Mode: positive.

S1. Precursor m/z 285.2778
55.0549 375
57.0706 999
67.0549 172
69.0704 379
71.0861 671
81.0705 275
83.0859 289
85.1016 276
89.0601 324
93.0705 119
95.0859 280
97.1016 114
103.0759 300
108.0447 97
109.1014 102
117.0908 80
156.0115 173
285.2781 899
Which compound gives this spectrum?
[M+H]+ of C18H36O2; a weak lead is stearic acid, CCCCCCCCCCCCCCCCCC(=O)O or something close to it. Class: Fatty Acyls. Retention time: 3 s.
Peak assignments: 285.2781 C18H37O2+ (precursor); 117.0908 C6H13O2+ (loss of C12H24); 109.1014 C8H13+ (loss of C10H24O2); 103.0759 C5H11O2+ (loss of C13H26); 97.1016 C7H13+ (loss of C11H24O2); 95.0859 C7H11+ (loss of C11H26O2); 93.0705 C7H9+ (loss of C11H28O2); 85.1016 C6H13+; 83.0859 C6H11+; 81.0705 C6H9+; 71.0861 C5H11+; 69.0704 C5H9+; 67.0549 C5H7+; 57.0706 C4H9+; 55.0549 C4H7+
Candidates for C18H36O2 [M+H]+, with the chance of each: stearic acid, CCCCCCCCCCCCCCCCCC(=O)O 52%; ethyl hexadecanoate, CCCCCCCCCCCCCCCC(=O)OCC 6%; other 42%

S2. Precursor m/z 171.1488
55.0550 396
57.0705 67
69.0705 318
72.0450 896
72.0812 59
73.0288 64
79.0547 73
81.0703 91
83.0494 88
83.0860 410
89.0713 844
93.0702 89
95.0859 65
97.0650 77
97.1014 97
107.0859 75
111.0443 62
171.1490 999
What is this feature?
Ion C9H19N2O+, likely [M+H]+ of C9H18N2O; structure open. A better scan would help confirm this. Retention time: 3 s.
Peak assignments: 171.1490 C9H19N2O+ (precursor); 107.0859 C8H11+ (loss of CH8N2O); 97.1014 C7H13+ (loss of C2H6N2O); 97.0650 C6H9O+ (loss of C3H10N2); 95.0859 C7H11+ (loss of C2H8N2O); 93.0702 C7H9+ (loss of C2H10N2O); 89.0713 C3H9N2O+ (loss of C6H10); 83.0860 C6H11+ (loss of C3H8N2O); 83.0494 C5H7O+ (loss of C4H12N2); 81.0703 C6H9+ (loss of C3H10N2O); 79.0547 C6H7+ (loss of C3H12N2O); 72.0812 C4H10N+ (loss of C5H9NO); 72.0450 C3H6NO+ (loss of C6H13N); 69.0705 C5H9+ (loss of C4H10N2O); 57.0705 C4H9+ (loss of C5H10N2O); 55.0550 C4H7+ (loss of C5H12N2O)
Candidates for C9H18N2O [M+H]+, with the chance of each: 3-Cyclohexyl-1,1-dimethylurea, CN(C)C(=O)NC1CCCCC1 25%; other 75%

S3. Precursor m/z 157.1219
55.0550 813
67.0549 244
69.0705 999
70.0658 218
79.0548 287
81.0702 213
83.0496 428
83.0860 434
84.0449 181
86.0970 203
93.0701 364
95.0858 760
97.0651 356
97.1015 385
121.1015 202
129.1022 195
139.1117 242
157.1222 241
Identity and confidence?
Mass differences fit H2O to 139.1117, 2 H2O to 121.1015, C2H4O2 to 97.1015. Small ions: 97.1015 C7H13+, 97.0651 C6H9O+, 95.0858 C7H11+, 86.0970 C5H12N+, 84.0449 C4H6NO+, 83.0860 C6H11+, 83.0496 C5H7O+, 81.0702 C6H9+, 69.0705 C5H9+, 67.0549 C5H7+, 55.0550 C4H7+. Retention time: 4 s.

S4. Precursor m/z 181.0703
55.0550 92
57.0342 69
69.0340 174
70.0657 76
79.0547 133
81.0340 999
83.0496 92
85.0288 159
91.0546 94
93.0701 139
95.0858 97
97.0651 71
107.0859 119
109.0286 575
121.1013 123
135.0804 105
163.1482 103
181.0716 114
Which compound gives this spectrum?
[M+H]+ of C6H12O6; a weak lead is myo-Inositol, OC1C(O)C(O)C(O)C(O)C1O or something close to it. Class: Organooxygen compounds. Retention time: 4 s.
Peak assignments: 181.0716 C6H13O6+ (precursor); 109.0286 C6H5O2+ (loss of H8O4); 85.0288 C4H5O2+ (loss of C2H8O4); 83.0496 C5H7O+ (loss of CH6O5); 81.0340 C5H5O+ (loss of CH8O5); 69.0340 C4H5O+ (loss of C2H8O5); 57.0342 C3H5O+ (loss of C3H8O5); 55.0550 C4H7+ (loss of C2H6O6)
Candidates for C6H12O6 [M+H]+, with the chance of each: myo-Inositol, OC1C(O)C(O)C(O)C(O)C1O 64%; other 36%

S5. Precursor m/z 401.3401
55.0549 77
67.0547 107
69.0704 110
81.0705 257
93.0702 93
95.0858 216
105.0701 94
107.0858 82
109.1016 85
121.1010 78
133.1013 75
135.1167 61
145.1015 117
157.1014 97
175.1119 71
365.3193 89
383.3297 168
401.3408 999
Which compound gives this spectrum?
Likely 7-Oxocholesterol, CC(C)CCCC(C)C1CCC2C3C(=O)C=C4CC(O)CCC4(C)C3CCC12C or a close isomer (C27H44O2, [M+H]+). Retention time: 5 s.
Peak assignments: 401.3408 C27H45O2+ (precursor); 175.1119 C12H15O+; 157.1014 C12H13+; 145.1015 C11H13+; 135.1167 C10H15+; 133.1013 C10H13+; 121.1010 C9H13+; 109.1016 C8H13+; 107.0858 C8H11+; 105.0701 C8H9+; 95.0858 C7H11+; 93.0702 C7H9+; 81.0705 C6H9+; 69.0704 C5H9+; 67.0547 C5H7+; 55.0549 C4H7+
Candidates for C27H44O2 [M+H]+, with the chance of each: 7-Oxocholesterol, CC(C)CCCC(C)C1CCC2C3C(=O)C=C4CC(O)CCC4(C)C3CCC12C 22%; CC(C)CCCC(C)C1CCC2C3C(=O)C4OC45CCCCC5(C)C3CCC12C 6%; 7-Dehydrocholesterol 5,6-oxide, CC(C)CCCC(C)C1CCC2C3=CC4OC45CC(O)CCC5(C)C3CCC21C 4%; other 68%

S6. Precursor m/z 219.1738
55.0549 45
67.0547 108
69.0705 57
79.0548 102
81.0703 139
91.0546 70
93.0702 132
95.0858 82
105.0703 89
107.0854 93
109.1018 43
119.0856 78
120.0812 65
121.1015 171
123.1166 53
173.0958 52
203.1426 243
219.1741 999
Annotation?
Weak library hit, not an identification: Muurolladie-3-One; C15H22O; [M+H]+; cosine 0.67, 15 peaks. Candidate ion formulas, none certain: C15H23O+ 0.87. Assuming C15H23O+: main product ions: 203.1426 C14H19O+, 123.1166 C9H15+, 121.1015 C9H13+, 119.0856 C9H11+, 109.1018 C8H13+, 107.0854 C8H11+, 105.0703 C8H9+, 95.0858 C7H11+, 93.0702 C7H9+, 91.0546 C7H7+, 81.0703 C6H9+, 79.0548 C6H7+, 69.0705 C5H9+, 67.0547 C5H7+, 55.0549 C4H7+. Retention time: 6 s.

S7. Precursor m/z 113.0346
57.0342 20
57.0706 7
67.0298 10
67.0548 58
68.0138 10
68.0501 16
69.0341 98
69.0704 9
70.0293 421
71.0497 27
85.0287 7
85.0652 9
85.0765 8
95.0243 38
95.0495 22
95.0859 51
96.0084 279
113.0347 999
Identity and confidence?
Tentatively Uracil, O=c1cc[nH]c(=O)[nH]1 (C4H4N2O2, [M+H]+). Class: Diazines. Retention time: 7 s.
Peak assignments: 113.0347 C4H5N2O2+ (precursor); 96.0084 C4H2NO2+ (loss of NH3); 95.0243 C4H3N2O+ (loss of H2O); 70.0293 C3H4NO+ (loss of HNCO); 57.0342 C3H5O+ (loss of CN2O)
Candidates for C4H4N2O2 [M+H]+, with the chance of each: Uracil, O=c1cc[nH]c(=O)[nH]1 69%; other 31%

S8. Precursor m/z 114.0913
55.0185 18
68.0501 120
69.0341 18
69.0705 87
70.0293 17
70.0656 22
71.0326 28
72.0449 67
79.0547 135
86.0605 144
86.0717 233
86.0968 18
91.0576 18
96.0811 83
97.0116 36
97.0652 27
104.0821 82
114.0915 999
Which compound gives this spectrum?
The ion is C6H12NO+. Retention time: 8 s.
Peak assignments: 114.0915 C6H12NO+ (precursor); 97.0652 C6H9O+ (loss of NH3); 96.0811 C6H10N+ (loss of H2O); 86.0968 C5H12N+ (loss of CO); 86.0605 C4H8NO+ (loss of C2H4); 79.0547 C6H7+ (loss of H2O + NH3); 72.0449 C3H6NO+ (loss of C3H6); 70.0656 C4H8N+ (loss of C2H4O); 70.0293 C3H4NO+ (loss of C3H8); 69.0705 C5H9+ (loss of CH3NO); 69.0341 C4H5O+ (loss of C2H7N); 68.0501 C4H6N+ (loss of C2H6O); 55.0185 C3H3O+ (loss of C3H9N)
Candidates for C6H11NO [M+H]+, with the chance of each: 2,3,4,5-tetrahydro-1H-azepin-7-ol, OC1=CCCCCN1 5%; 2-iminohexanal, CCCCC(=N)C=O 5%; other 90%

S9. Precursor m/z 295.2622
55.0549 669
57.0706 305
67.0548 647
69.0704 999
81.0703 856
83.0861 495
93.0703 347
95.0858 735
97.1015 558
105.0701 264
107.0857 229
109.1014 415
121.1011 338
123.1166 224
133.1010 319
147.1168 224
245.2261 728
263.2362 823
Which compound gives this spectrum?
Tentatively the lipid FA 18:1;O methyl ester (C19H36O3, [M+H-H2O]+). Retention time: 8 s.
Peak assignments: 245.2261 C18H29+ (loss of CH6O2); 147.1168 C11H15+ (loss of C8H20O2); 133.1010 C10H13+ (loss of C9H22O2); 123.1166 C9H15+ (loss of C10H20O2); 121.1011 C9H13+ (loss of C10H22O2); 109.1014 C8H13+ (loss of C11H22O2); 107.0857 C8H11+ (loss of C11H24O2); 105.0701 C8H9+ (loss of C11H26O2); 97.1015 C7H13+ (loss of C12H22O2); 95.0858 C7H11+; 93.0703 C7H9+; 83.0861 C6H11+; 81.0703 C6H9+; 69.0704 C5H9+; 67.0548 C5H7+; 57.0706 C4H9+; 55.0549 C4H7+

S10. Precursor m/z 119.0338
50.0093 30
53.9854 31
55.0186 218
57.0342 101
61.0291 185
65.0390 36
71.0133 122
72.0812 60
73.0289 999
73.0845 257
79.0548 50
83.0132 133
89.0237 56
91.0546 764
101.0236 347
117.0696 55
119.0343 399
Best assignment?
Ion C4H7O4+, likely [M+H]+ of C4H6O4; structure open. Retention time: 8 s.
Peak assignments: 119.0343 C4H7O4+ (precursor); 101.0236 C4H5O3+ (loss of H2O); 89.0237 C3H5O3+ (loss of CH2O); 83.0132 C4H3O2+ (loss of 2 H2O); 73.0289 C3H5O2+ (loss of CH2O2); 71.0133 C3H3O2+ (loss of CH4O2); 61.0291 C2H5O2+ (loss of C2H2O2); 57.0342 C3H5O+ (loss of CH2O3); 55.0186 C3H3O+ (loss of CH2O2 + H2O)

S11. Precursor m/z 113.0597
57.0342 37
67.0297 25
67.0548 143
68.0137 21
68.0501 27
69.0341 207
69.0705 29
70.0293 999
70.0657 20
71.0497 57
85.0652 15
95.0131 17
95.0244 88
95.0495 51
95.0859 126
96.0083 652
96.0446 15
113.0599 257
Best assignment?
Ion C6H9O2+, likely [M+H]+ of C6H8O2; structure open. Retention time: 9 s.

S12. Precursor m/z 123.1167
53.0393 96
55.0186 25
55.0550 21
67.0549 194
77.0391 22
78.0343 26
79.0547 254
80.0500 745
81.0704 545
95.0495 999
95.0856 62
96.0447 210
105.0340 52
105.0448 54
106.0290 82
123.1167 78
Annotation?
The ion is C9H15+. Retention time: 9 s.

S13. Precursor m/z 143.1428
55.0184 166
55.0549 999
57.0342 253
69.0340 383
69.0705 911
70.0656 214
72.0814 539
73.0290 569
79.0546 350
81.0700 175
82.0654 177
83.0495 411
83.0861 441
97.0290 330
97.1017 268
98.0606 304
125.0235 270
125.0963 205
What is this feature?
Mass differences fit C2H6O to 97.1017. Small ions: 97.1017 C7H13+, 83.0861 C6H11+, 72.0814 C4H10N+, 70.0656 C4H8N+, 69.0705 C5H9+, 57.0342 C3H5O+, 55.0549 C4H7+. Retention time: 10 s.

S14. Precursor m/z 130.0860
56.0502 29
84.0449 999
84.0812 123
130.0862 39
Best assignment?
Tentatively Pipecolic acid, O=C(O)C1CCCCN1 (C6H11NO2, [M+H]+). Class: Carboxylic acids and derivatives. Retention time: 10 s.
Peak assignments: 130.0862 C6H12NO2+ (precursor); 84.0812 C5H10N+ (loss of CH2O2); 84.0449 C4H6NO+ (loss of C2H6O)
Candidates for C6H11NO2 [M+H]+, with the chance of each: Pipecolic acid, O=C(O)C1CCCCN1 65%; other 35%

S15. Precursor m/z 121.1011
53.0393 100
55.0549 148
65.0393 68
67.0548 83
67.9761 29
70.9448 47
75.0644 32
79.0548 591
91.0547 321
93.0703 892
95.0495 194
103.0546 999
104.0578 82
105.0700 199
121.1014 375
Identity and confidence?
The ion is C9H13+. Retention time: 10 s.
Peak assignments: 121.1014 C9H13+ (precursor); 105.0700 C8H9+ (loss of CH4); 93.0703 C7H9+ (loss of C2H4); 91.0547 C7H7+ (loss of C2H6); 79.0548 C6H7+ (loss of C3H6); 67.0548 C5H7+ (loss of C4H6); 65.0393 C5H5+ (loss of C4H8); 55.0549 C4H7+ (loss of C5H6); 53.0393 C4H5+ (loss of C5H8)
Candidates for C9H14O [M+H-H2O]+, with the chance of each: cyclonona-2,6-dien-1-ol, OC1C=CCCC=CCC1 6%; nona-3,5,7-trien-2-ol, CC=CC=CC=CC(C)O 3%; other 91%

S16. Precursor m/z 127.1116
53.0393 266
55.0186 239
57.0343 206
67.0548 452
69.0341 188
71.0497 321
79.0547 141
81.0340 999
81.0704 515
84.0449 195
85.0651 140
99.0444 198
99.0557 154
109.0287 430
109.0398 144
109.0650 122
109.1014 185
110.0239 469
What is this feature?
Ion C8H15O+, likely [M+H]+ of C8H14O; structure open. Retention time: 11 s.

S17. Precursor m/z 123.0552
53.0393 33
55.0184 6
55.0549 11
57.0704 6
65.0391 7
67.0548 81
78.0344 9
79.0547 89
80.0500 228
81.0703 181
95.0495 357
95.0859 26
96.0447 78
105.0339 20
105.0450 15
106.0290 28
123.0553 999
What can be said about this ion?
The ion is C6H7N2O+. Retention time: 12 s.

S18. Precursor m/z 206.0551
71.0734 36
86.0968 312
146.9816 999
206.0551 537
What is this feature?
[M+Na]+ of C5H14NO4P, probably Phosphocholine, C[N+](C)(C)CCOP(=O)([O-])O. Class: Organic phosphoric acids and derivatives. Retention time: 14 s.
Peak assignments: 206.0551 C5H14NNaO4P+ (precursor); 146.9816 C2H5NaO4P+ (loss of C3H9N); 86.0968 C5H12N+ (loss of H2NaO4P)
Candidates for C5H14NO4P [M+Na]+, with the chance of each: Phosphocholine, C[N+](C)(C)CCOP(=O)([O-])O 90%; other 10%

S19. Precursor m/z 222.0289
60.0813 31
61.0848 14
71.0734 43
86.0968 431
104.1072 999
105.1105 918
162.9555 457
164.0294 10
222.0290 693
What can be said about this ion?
[M+K]+ of C5H14NO4P, probably Phosphocholine, C[N+](C)(C)CCOP(=O)([O-])O. Retention time: 14 s.
Peak assignments: 222.0290 C5H14KNO4P+ (precursor); 162.9555 C2H5KO4P+ (loss of C3H9N); 104.1072 C5H14NO+ choline; 86.0968 C5H12N+ (loss of H2KO4P)
Candidates for C5H14NO4P [M+K]+, with the chance of each: Phosphocholine, C[N+](C)(C)CCOP(=O)([O-])O 81%; other 19%

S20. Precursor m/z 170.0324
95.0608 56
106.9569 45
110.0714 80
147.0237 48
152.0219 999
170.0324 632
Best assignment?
Mass differences fit H2O to 152.0219. Retention time: 15 s.

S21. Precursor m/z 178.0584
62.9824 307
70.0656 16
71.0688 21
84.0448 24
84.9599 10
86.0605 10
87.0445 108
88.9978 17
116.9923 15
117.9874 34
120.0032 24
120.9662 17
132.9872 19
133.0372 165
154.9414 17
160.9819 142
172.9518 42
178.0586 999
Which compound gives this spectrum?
The ion is C6H9N3NaO2+. A better scan would help confirm this. Retention time: 18 s.

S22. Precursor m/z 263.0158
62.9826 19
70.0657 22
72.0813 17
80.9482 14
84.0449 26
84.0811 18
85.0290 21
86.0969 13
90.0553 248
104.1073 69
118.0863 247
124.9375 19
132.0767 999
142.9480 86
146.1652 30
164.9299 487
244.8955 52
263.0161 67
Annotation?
Reads as inorganic or metal-containing ion. A better scan would help confirm this. Retention time: 18 s.

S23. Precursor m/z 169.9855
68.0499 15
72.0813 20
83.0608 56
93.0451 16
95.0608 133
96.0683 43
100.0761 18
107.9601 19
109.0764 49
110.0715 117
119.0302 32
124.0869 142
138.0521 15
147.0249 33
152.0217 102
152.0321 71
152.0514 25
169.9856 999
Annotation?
No confident match or formula. Retention time: 19 s.

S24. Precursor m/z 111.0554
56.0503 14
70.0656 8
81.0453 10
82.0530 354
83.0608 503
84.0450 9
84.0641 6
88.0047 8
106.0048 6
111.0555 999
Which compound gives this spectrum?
[M+H]+ of C5H6N2O, probably Imidazole-4-acetaldehyde, O=CCc1c[nH]cn1. Class: Azoles. Retention time: 19 s.
Peak assignments: 111.0555 C5H7N2O+ (precursor); 83.0608 C4H7N2+ (loss of CO)
Candidates for C5H6N2O [M+H]+, with the chance of each: Imidazole-4-acetaldehyde, O=CCc1c[nH]cn1 82%; other 18%

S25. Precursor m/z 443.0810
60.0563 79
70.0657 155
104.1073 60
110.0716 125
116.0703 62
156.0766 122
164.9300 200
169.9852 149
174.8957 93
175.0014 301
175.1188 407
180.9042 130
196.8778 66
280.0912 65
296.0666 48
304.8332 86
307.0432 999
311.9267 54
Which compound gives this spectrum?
Small ions: 156.0766 C6H10N3O2+, 116.0703 C5H10NO2+, 110.0716 C5H8N3+, 104.1073 C5H14NO+, 70.0657 C4H8N+. Retention time: 20 s.

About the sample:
Organism or sample type: Golden Syrian hamster
Mass spectrometer: Q Exactive Plus
Treatment: no antibiotics
Method: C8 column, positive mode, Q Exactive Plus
Health: infected with Leishmania donovani
Material: gut
Project: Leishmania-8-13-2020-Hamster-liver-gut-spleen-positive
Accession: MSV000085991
